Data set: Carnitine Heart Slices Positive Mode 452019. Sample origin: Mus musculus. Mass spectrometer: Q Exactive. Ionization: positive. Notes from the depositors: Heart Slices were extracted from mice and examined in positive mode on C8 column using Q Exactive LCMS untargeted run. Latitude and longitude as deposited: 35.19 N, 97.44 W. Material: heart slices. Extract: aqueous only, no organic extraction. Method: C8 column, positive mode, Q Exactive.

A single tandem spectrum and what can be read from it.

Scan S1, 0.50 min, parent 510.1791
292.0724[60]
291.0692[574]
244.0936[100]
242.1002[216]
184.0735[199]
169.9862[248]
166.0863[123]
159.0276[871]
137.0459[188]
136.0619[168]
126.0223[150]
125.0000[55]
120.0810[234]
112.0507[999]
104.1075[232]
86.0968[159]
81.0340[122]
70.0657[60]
Small ions: 120.0810 C8H10N+, 112.0507 C4H6N3O+, 104.1075 C5H14NO+, 86.0968 C5H12N+, 81.0340 C5H5O+, 70.0657 C4H8N+. Possible markers: 120.0810 (phenylalanine immonium), 104.1075 (choline). No formula scored well. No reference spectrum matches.
